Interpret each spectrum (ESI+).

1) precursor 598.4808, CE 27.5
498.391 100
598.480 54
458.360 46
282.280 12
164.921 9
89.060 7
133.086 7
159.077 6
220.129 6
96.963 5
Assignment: Fragments with one fitting formula: 159.077 C6H11N2O3+, 133.086 C6H13O3+, 89.060 C4H9O2+. RT = 3.3 min

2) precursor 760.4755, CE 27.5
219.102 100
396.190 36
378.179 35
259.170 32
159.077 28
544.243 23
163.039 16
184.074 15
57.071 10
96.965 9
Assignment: Fragments with one fitting formula: 159.077 C6H11N2O3+. RT = 3.3 min

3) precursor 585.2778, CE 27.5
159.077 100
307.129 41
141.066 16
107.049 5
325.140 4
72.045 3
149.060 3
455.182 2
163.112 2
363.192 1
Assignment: Fragments with one fitting formula: 159.077 C6H11N2O3+, 141.066 C6H9N2O2+, 107.049 C7H7O+. The spectrum may be mixed. RT = 3.5 min

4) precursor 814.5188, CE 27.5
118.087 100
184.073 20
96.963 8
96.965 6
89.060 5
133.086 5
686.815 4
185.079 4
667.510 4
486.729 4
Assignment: Fragments with one fitting formula: 133.086 C6H13O3+, 118.087 C5H12NO2+, 89.060 C4H9O2+. RT = 3.5 min

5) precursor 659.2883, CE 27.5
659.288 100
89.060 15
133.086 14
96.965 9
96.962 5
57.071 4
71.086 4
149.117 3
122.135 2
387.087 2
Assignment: Tentatively CC(C)(C)c1ccc(OP2(=O)OCC3(CO2)COP(=O)(Oc2ccc(C(C)(C)C)cc2C(C)(C)C)OC3)c(C(C)(C)C)c1 (C33H50O8P2, [M+Na]+). Another ion of the same compound would help confirm this. (p = 0.60). RT = 3.6 min.
Fragment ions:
m/z 57.071 C4H9+
m/z 71.086 C5H11+
m/z 149.117 C7H17O3+
m/z 659.288 precursor

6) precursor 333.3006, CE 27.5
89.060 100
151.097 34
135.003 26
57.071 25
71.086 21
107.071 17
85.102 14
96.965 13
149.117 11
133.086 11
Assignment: [M+H]+ of C19H40O4; a weak lead is 2-[2-(2-tridecoxyethoxy)ethoxy]ethanol, CCCCCCCCCCCCCOCCOCCOCCO or something close to it. (p = 0.58). RT = 3.8 min.
Structure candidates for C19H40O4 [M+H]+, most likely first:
2-[2-(2-tridecoxyethoxy)ethoxy]ethanol, CCCCCCCCCCCCCOCCOCCOCCO: 58%
2-[2-[2-(11-methyldodecoxy)ethoxy]ethoxy]ethanol, CC(C)CCCCCCCCCCOCCOCCOCCO: 4%
something else: 38%
Fragment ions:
m/z 57.071 C4H9+
m/z 71.086 C5H11+
m/z 85.102 C6H13+
m/z 107.071 C4H11O3+
m/z 149.117 C7H17O3+
m/z 151.097 C6H15O4+

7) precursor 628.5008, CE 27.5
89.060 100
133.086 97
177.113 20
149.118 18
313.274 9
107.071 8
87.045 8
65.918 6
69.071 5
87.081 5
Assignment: Ion C32H70NO10+, likely [M+NH4]+ of C32H66O10; structure open. (p = 0.82). RT = 3.8 min.
Structure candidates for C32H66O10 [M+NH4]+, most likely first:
CCCCCCCCCCCCCCOCCOCCOCCOCCOCCOCCOCCOCCOCCO: 46%
something else: 54%
Fragment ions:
m/z 69.071 C5H9+
m/z 87.045 C4H7O2+
m/z 87.081 C5H11O+
m/z 89.060 C4H9O2+
m/z 107.071 C4H11O3+
m/z 133.086 C6H13O3+
m/z 149.118 C7H17O3+
m/z 177.113 C8H17O4+
m/z 313.274 C19H37O3+

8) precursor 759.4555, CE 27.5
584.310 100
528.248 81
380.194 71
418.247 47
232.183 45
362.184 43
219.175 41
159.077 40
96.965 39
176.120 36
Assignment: Fragments with one fitting formula: 159.077 C6H11N2O3+. Tentative formulas, best first: C40H63N4O10+, score 0.13. RT = 3.8 min

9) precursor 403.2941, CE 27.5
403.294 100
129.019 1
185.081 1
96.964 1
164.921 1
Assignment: Ion C22H40N2NaO3+, likely [M+Na]+ of C22H40N2O3; structure open. Another ion of the same compound would help confirm this. (p = 0.74). RT = 3.9 min

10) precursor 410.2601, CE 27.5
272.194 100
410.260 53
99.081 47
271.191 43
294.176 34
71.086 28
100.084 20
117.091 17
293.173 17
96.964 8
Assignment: Composition C21H38NaO6+; not identified further. The selected precursor is its M+1 isotope peak. RT = 4.0 min

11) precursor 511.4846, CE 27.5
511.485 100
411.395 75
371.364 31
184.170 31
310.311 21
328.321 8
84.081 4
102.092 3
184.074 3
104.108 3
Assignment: Tentative formulas, best first: C31H63N2O3+, score 0.66. The first would be C31H62N2O3 as [M+H]+. Assuming C31H63N2O3+: assigned ions: 411.395 C25H51N2O2+, 371.364 C22H47N2O2+, 328.321 C20H42NO2+, 310.311 C20H40NO+, 184.170 C11H22NO+, 104.108 C5H14NO+, 102.092 C5H12NO+, 84.081 C5H10N+. RT = 4.0 min

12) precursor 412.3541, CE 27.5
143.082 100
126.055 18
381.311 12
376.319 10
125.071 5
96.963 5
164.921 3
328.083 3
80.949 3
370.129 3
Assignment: Best ion formula, uncertain: C23H46N3O3+. (p = 0.53). RT = 4.0 min.
Fragment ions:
m/z 125.071 C6H9N2O+
m/z 126.055 C6H8NO2+
m/z 143.082 C6H11N2O2+

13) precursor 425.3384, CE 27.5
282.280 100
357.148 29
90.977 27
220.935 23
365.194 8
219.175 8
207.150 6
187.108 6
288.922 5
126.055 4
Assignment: Tentative formulas, best first: C24H45N2O4+, score 0.37. The spectrum may be mixed. RT = 4.0 min

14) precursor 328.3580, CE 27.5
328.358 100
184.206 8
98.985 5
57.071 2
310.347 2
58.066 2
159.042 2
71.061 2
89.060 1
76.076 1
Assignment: Best ion formula, uncertain: C21H46NO+. RT = 4.0 min

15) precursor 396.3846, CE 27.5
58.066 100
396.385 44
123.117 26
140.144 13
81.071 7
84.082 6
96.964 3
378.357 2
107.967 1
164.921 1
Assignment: [M+H]+ of C25H49NO2; a weak lead is (2,2,6,6-tetramethylpiperidin-4-yl) hexadecanoate, CCCCCCCCCCCCCCCC(=O)OC1CC(C)(C)NC(C)(C)C1 or something close to it. Likely class: Fatty Acyls. (p = 0.52). RT = 4.1 min.
Structure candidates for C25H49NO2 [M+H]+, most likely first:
(2,2,6,6-tetramethylpiperidin-4-yl) hexadecanoate, CCCCCCCCCCCCCCCC(=O)OC1CC(C)(C)NC(C)(C)C1: 41%
something else: 59%
Fragment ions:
m/z 58.066 C3H8N+
m/z 81.071 C6H9+
m/z 84.082 C5H10N+
m/z 123.117 C9H15+
m/z 140.144 C9H18N+
m/z 396.385 precursor

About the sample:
Species: Homo sapiens
Acquired on: Thermo Q Exactive Orbitrap
Study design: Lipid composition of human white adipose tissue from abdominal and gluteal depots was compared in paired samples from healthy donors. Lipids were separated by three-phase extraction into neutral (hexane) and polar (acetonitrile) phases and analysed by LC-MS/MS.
Material: adipose tissue
Extract: acetonitrile phase (polar lipids)
Clinical group: healthy
Sample: sample source: Abdominal WAT; chromatography: Reversed phase; Thermo Accucore C18 (150 x 2.1mm,2.6um)
Dataset: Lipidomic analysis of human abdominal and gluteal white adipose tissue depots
